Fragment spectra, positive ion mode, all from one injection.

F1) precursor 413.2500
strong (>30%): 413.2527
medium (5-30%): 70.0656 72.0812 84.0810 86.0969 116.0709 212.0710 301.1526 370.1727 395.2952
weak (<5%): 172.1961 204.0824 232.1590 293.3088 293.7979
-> Small ions: 116.0709 C5H10NO2+, 86.0969 C5H12N+, 84.0810 C5H10N+, 72.0812 C4H10N+, 70.0656 C4H8N+. Retention 2.8 min.

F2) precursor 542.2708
strong (>30%): 74.0603 [C3H8NO+] 86.0966 [C5H12N+] 236.1131 [C9H18NO6+]
medium (5-30%): 72.0812 [C4H10N+] 84.0809 [C5H10N+] 117.0549 [C5H9O3+] 132.0656 [C5H10NO3+] 187.1443 [C9H19N2O2+] 218.1034 [C9H16NO5+] 331.1857 [C15H27N2O6+] 349.1967 [C15H29N2O7+ (C10H11NO3 lost)]
weak (<5%): 99.0439 [C5H7O2+] 127.0385 [C6H7O3+] 190.1062 200.0925 [C9H14NO4+] 279.1748 [C20H23O+] 377.1952 [C21H29O6+ (C4H11N3O4 lost)] 531.8829
-> C25H40N3O10+; most likely C25H39N3O10 as [M+H]+. No structure assigned. Confidence 0.88. Retention 2.8 min.
Possible structures for C25H39N3O10 [M+H]+ (probability): CC(C)CC(NC(=O)C(NCC(=O)C(O)C(O)C(O)CO)C(C)O)C(=O)NC(Cc1ccccc1)C(=O)O (in silico): 7% | CCC(C)C(NC(=O)C(NCC(=O)C(O)C(O)C(O)CO)C(C)O)C(=O)NC(Cc1ccccc1)C(=O)O (in silico): 5% | other: 88%

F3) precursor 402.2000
strong (>30%): 188.0686 [C9H11NNaO2+] 358.1753 402.2000 [C19H29N3NaO5+ precursor]
medium (5-30%): 70.0655 [C4H8N+] 72.0810 [C4H10N+] 84.0811 [C5H10N+] 86.0967 [C5H12N+] 95.8834 96.0421 [C3H7NNaO+] 142.0471 [C4H9NNaO3+] 211.1053 [C8H16N2NaO3+ (C11H13NO2 lost)] 255.1313 [C10H20N2NaO4+ (C9H9NO lost)] 312.1266
weak (<5%): 51.0515 211.7653
-> C19H29N3NaO5+; most likely C19H29N3O5 as [M+Na]+. No structure assigned. Confidence 0.96. Retention 2.8 min.
Possible structures for C19H29N3O5 [M+Na]+ (probability): Thr-Ile-Phe, CCC(C)C(NC(=O)C(N)C(C)O)C(=O)NC(Cc1ccccc1)C(=O)O: 11% | other: 89%

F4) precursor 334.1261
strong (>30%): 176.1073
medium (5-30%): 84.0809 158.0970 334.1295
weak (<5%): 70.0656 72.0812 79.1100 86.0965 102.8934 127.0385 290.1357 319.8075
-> Small ions: 158.0970 C11H12N+, 84.0809 C5H10N+. Tentative formulas, best first: C15H21NNaO6+ 0.20. Retention 2.9 min.

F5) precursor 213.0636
strong (>30%): 70.0654 [C4H8N+ (C6H2NNaO2 lost)] 213.0637 [C10H10N2NaO2+ precursor]
medium (5-30%): 72.0811 86.0965 88.0760 116.0707 149.9407 158.0279
weak (<5%): 115.8765 126.0213 144.0657 163.0990 198.9500
-> Ion formula probably C10H10N2NaO2+. Another ion of the same compound would help confirm this. Confidence 0.88. Retention 2.9 min.

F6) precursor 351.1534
strong (>30%): 238.0688 [C9H13NNaO5+ (C6H11NO lost)] 351.1525 [C15H24N2NaO6+ precursor]
medium (5-30%): 194.0425 [C7H9NNaO4+ (C8H15NO2 lost)]
weak (<5%): 70.0655 84.0809 86.0964 [C5H12N+] 157.1342 239.0717
-> Ion formula probably C15H24N2NaO6+. Another ion of the same compound would help confirm this. Confidence 0.82. Retention 2.9 min.

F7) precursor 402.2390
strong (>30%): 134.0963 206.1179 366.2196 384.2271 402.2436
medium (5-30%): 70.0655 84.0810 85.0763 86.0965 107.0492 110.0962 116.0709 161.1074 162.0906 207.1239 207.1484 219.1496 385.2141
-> Mass differences fit 2 H2O to 366.2196. Tentative formulas, best first: C22H32N3O4+ 0.86. If right, neutral C22H31N3O4, [M+H]+. Assuming C22H32N3O4+: main product ions: 385.2141 C22H29N2O4+, 384.2271 C22H30N3O3+, 366.2196 C22H28N3O2+, 219.1496 C13H19N2O+, 207.1484 C12H19N2O+, 206.1179 C12H16NO2+, 162.0906 C10H12NO+, 161.1074 C10H13N2+, 134.0963 C9H12N+, 116.0709 C5H10NO2+, 110.0962 C7H12N+, 107.0492 C7H7O+, 86.0965 C5H12N+, 85.0763 C4H9N2+, 84.0810 C5H10N+, 70.0655 C4H8N+. Retention 2.9 min.

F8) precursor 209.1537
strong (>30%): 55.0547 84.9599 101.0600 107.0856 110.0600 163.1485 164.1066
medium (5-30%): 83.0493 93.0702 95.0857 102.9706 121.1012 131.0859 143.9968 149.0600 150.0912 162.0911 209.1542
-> Ion formula probably C13H21O2+. Some main peaks are unassigned, so the spectrum may be mixed. Retention 2.9 min.

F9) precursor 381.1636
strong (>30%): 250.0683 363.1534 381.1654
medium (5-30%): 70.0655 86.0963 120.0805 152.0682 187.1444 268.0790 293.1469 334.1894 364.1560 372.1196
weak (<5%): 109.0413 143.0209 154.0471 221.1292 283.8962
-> Mass differences fit H2O to 363.1534. Small ions: 120.0805 C8H10N+, 86.0963 C5H12N+, 70.0655 C4H8N+. Tentative formulas, best first: C16H26N2NaO7+ 0.09. Retention 3.0 min.

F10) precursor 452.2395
strong (>30%): 100.0759 [C5H10NO+] 146.0814 [C6H12NO3+] 259.1655 [C12H23N2O4+ (C10H11NO3 lost)]
medium (5-30%): 84.0812 [C5H10N+] 86.0967 [C5H12N+]
weak (<5%): 70.0656 156.0655 166.0869 213.1592 259.1921 260.1690
-> C22H34N3O7+; most likely C22H33N3O7 as [M+H]+. No structure assigned. Class: Carboxylic acids and derivatives. Confidence 0.90. Retention 3.0 min.

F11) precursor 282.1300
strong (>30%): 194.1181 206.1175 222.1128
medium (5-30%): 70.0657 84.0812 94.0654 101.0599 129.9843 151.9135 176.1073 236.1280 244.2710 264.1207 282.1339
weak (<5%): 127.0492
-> Small ions: 101.0599 C5H9O2+, 94.0654 C6H8N+, 84.0812 C5H10N+, 70.0657 C4H8N+. Tentative formulas, best first: C12H21NNaO5+ 0.15. Retention 3.0 min.

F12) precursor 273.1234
strong (>30%): 84.0810 [C5H10N+ (C10H7NO3 lost)] 162.0552 [C9H8NO2+ (C6H9NO lost)] 273.1235 [C15H17N2O3+ precursor]
weak (<5%): 85.0844
-> Ion formula probably C15H17N2O3+. Confidence 0.64. Retention 3.1 min.

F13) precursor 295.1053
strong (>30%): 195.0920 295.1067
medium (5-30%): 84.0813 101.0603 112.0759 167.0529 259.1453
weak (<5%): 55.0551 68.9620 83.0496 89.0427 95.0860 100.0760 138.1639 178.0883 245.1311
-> Small ions: 112.0759 C6H10NO+, 101.0603 C5H9O2+, 100.0760 C5H10NO+, 95.0860 C7H11+, 84.0813 C5H10N+, 83.0496 C5H7O+, 55.0551 C4H7+. Retention 3.1 min.

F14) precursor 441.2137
strong (>30%): 84.0811 [C5H10N+] 98.0602 [C5H8NO+] 441.2132 [C23H29N4O5+ precursor]
medium (5-30%): 63.0450 [C2H7O2+] 70.0655 [C4H8N+] 72.0813 [C4H10N+] 86.0967 [C5H12N+] 97.0761 [C5H9N2+] 102.9725 114.1033 [C5H12N3+] 116.0709 [C5H10NO2+] 140.0828 [C6H10N3O+] 157.1088 [C6H13N4O+] 168.1012 225.0910 [C15H13O2+] 267.1025 [C17H15O3+ (C6H14N4O2 lost)] 285.1122 [C17H17O4+ (C6H12N4O lost)] 402.1649
-> C23H29N4O5+; most likely C23H28N4O5 as [M+H]+. No structure assigned. Confidence 0.73. Retention 3.1 min.
Possible structures for C23H28N4O5 [M+H]+ (probability): N=C(N)NCCCCNC(=O)C1c2cc(CCC(=O)O)ccc2OC1c1ccc(O)cc1 (in silico): 13% | N=C(N)NCCCCNC(=O)C1C(c2ccc(O)cc2)C(C(=O)O)C1c1ccc(O)cc1 (in silico): 3% | other: 84%

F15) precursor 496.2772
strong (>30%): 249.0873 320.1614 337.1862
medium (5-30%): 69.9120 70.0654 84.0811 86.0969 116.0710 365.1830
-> Small ions: 116.0710 C5H10NO2+, 86.0969 C5H12N+, 84.0811 C5H10N+, 70.0654 C4H8N+. Retention 3.1 min.

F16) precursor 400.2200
strong (>30%): 72.0811 [C4H10N+] 212.1073 [C14H14NO+ (C6H17N2NaO3 lost)] 255.1496 [C16H19N2O+ (C4H12NNaO3 lost)] 400.2255 [C20H31N3NaO4+ precursor]
medium (5-30%): 70.0656 [C4H8N+] 84.0812 [C5H10N+] 85.9028 108.0812 [C7H10N+] 116.0707 [C5H10NO2+] 120.0809 [C8H10N+] 122.0715 [C6H8N3+] 131.0702 [C6H11O3+] 136.0761 [C8H10NO+] 207.1499 [C12H19N2O+ (C8H12NNaO3 lost)] 220.1340 [C13H18NO2+ (C7H13N2NaO2 lost)] 235.1448 237.1607
-> Tentatively Val-Ile-Phe, CCC(C)C(NC(=O)C(N)C(C)C)C(=O)NC(Cc1ccccc1)C(=O)O or a related isomer (C20H31N3O4, [M+Na]+). Class: Polypeptides. Another ion of the same compound would help confirm this. Confidence 0.50. Retention 3.1 min.

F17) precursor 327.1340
strong (>30%): 84.0810 [C5H10N+] 264.1014 [C17H14NO2+ (CH5NO2 lost)] 281.1280 [C17H17N2O2+ (CH2O2 lost)] 310.0796
medium (5-30%): 70.0654 [C4H8N+] 134.0970 [C9H12N+ (C9H7NO4 lost)] 206.9278 207.8134 212.0721 236.1081 [C16H14NO+ (C2H5NO3 lost)] 252.1042 263.1165 284.1017 327.1357 [C18H19N2O4+ precursor]
weak (<5%): 80.9088 166.8087 182.1170 202.0869 [C12H12NO2+ (C6H7NO2 lost)]
-> C18H19N2O4+; most likely C18H18N2O4 as [M+H]+. No structure assigned. This scan alone may not settle the call. Confidence 0.77. Retention 3.2 min.
Possible structures for C18H18N2O4 [M+H]+ (probability): NC(CCCCN1C(=O)c2cccc3cccc(c23)C1=O)C(=O)O (in silico): 13% | other: 87%

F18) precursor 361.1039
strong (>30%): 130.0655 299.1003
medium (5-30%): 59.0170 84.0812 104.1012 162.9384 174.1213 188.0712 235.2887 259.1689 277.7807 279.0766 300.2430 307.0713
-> Small ions: 130.0655 C9H8N+, 84.0812 C5H10N+. Tentative formulas, best first: C17H17N2O7+ 0.21. Retention 3.2 min.

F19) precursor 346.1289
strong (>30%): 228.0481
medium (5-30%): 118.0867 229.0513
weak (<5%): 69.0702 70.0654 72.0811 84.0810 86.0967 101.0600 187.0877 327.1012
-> Small ions: 118.0867 C5H12NO2+. Tentative formulas, best first: C13H25NNaO6S+ 0.16. Retention 3.2 min.

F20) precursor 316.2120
strong (>30%): 112.0757 [C6H10NO+] 140.0708 [C7H10NO2+ (C9H20O3 lost)] 316.2126 [C16H30NO5+ precursor]
medium (5-30%): 84.0810 [C5H10N+] 100.0760 [C5H10NO+] 128.0703 [C6H10NO2+ (C10H20O3 lost)] 150.9669 196.1137 266.1763 [C15H24NO3+ (CH6O2 lost)]
-> C16H30NO5+; most likely C16H29NO5 as [M+H]+. No structure assigned. Confidence 0.81. Retention 3.2 min.

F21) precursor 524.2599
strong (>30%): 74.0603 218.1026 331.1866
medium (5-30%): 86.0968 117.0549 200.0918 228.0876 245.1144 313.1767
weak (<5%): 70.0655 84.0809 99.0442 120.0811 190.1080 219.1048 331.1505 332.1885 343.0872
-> Small ions: 117.0549 C5H9O3+, 86.0968 C5H12N+, 74.0603 C3H8NO+. Tentative formulas, best first: C25H38N3O9+ 0.10. Retention 3.3 min.

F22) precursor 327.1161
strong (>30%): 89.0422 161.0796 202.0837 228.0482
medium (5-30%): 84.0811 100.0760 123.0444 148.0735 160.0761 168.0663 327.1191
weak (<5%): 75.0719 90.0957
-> Small ions: 168.0663 C8H10NO3+, 123.0444 C7H7O2+, 100.0760 C5H10NO+, 84.0811 C5H10N+. Retention 3.3 min.

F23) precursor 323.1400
strong (>30%): 323.1426 [C16H23N2O3S+ precursor]
medium (5-30%): 59.0498 [C3H7O+] 75.0268 [C3H7S+] 149.0709 [C8H9N2O+ (C8H14O2S lost)] 175.0864 [C10H11N2O+ (C6H12O2S lost)] 223.0908 [C11H15N2OS+ (C5H8O2 lost)] 223.1248 249.1241 [C13H17N2O3+ (C3H6S lost)] 275.1400 [C15H19N2O3+ (CH4S lost)]
-> Ion formula probably C16H23N2O3S+. Confidence 0.60. Retention 3.5 min.

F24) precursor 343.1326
strong (>30%): 184.0429 [C8H10NO2S+ (C7H13NO3 lost)] 343.1330 [C15H23N2O5S+ precursor]
medium (5-30%): 86.0966 [C5H12N+] 297.1275 [C14H21N2O3S+ (CH2O2 lost)]
weak (<5%): 62.0638 70.9623 84.0809 90.0745 103.8942 124.0754 126.0550 138.0551 138.9774 156.0482 197.9534 240.0468 325.1235 339.7497
-> Ion formula probably C15H23N2O5S+. Confidence 0.66. Retention 3.5 min.

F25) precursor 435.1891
strong (>30%): 435.1893 [C23H28N2NaO5+ precursor]
medium (5-30%): 107.0492 [C7H7O+]
weak (<5%): 64.9470 84.0811 [C5H10N+] 125.0598 [C7H9O2+] 170.0322 [C6H6N2O4+•] 179.7888 186.0925 [C12H12NO+] 236.0437
-> Ion formula probably C23H28N2NaO5+. Confidence 0.51. Retention 3.5 min.

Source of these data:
Source: Rattus norvegicus
Mass spectrometer: Q Exactive
Preparation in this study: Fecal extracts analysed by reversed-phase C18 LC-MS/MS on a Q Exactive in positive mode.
Sample metadata: material: feces; treatment: control diet
Data set: ONR Primary - Rat - fecal
